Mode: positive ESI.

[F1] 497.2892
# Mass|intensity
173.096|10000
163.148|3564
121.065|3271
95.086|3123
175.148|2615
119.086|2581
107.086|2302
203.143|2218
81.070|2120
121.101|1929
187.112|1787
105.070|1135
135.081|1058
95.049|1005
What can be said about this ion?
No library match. No confident formula. Low-mass fragments fit 163.148 C12H19+, 135.081 C9H11O+, 121.065 C8H9O+, 119.086 C9H11+, 107.086 C8H11+, 105.070 C8H9+, 95.086 C7H11+, 95.049 C6H7O+, 81.070 C6H9+. RT = 4.2 min

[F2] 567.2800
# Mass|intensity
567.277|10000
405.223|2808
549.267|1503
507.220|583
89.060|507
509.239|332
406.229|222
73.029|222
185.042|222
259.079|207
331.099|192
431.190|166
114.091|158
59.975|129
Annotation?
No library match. No confident formula. Low-mass fragments fit 89.060 C4H9O2+, 73.029 C3H5O2+. RT = 3.4 min

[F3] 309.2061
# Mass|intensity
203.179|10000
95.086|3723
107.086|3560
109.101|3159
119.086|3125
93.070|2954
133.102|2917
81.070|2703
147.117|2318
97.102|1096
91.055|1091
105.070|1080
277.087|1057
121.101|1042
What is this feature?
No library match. No confident formula. Low-mass fragments fit 147.117 C11H15+, 119.086 C9H11+, 109.101 C8H13+, 107.086 C8H11+, 105.070 C8H9+, 97.102 C7H13+, 95.086 C7H11+, 93.070 C7H9+, 91.055 C7H7+, 81.070 C6H9+. RT = 4.1 min

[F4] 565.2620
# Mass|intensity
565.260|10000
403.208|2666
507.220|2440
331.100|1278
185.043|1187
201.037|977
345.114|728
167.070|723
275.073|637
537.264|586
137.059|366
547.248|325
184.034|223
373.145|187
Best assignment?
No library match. No confident formula. RT = 3.5 min

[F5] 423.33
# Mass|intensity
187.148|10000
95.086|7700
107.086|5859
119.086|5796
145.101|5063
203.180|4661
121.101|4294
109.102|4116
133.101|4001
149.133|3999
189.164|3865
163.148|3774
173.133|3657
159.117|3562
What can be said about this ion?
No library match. No confident formula. Low-mass fragments fit 173.133 C13H17+, 163.148 C12H19+, 159.117 C12H15+, 149.133 C11H17+, 145.101 C11H13+, 119.086 C9H11+, 109.102 C8H13+, 107.086 C8H11+, 95.086 C7H11+. RT = 4.1 min

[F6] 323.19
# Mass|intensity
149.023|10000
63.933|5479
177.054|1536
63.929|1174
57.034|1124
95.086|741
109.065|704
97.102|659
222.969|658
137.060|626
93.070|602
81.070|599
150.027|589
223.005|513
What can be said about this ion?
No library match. No confident formula. Low-mass fragments fit 109.065 C7H9O+, 97.102 C7H13+, 95.086 C7H11+, 93.070 C7H9+, 81.070 C6H9+, 57.034 C3H5O+. RT = 4.2 min

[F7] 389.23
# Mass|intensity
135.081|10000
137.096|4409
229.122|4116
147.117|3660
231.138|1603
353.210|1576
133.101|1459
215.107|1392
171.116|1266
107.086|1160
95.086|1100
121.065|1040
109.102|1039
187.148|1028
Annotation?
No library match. No confident formula. Low-mass fragments fit 147.117 C11H15+, 137.096 C9H13O+, 135.081 C9H11O+, 121.065 C8H9O+, 109.102 C8H13+, 107.086 C8H11+, 95.086 C7H11+. RT = 4.2 min

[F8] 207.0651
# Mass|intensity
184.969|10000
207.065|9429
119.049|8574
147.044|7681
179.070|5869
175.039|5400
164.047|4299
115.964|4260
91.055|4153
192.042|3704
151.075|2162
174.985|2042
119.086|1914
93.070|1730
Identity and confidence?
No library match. No confident formula. Low-mass fragments fit 119.086 C9H11+, 93.070 C7H9+, 91.055 C7H7+. RT = 3.7 min

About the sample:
Species: Euphorbiaceae
Acquired on: Q-Exactive Plus
Preparation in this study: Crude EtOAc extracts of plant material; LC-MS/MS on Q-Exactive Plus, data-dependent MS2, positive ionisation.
Method: Q-Exactive Plus, ddMS2, positive mode
Setting: New Caledonia
Material: plant crude extract
Extract: ethyl acetate
Title: New Caledonian Euphorbiaceae part2
Accession: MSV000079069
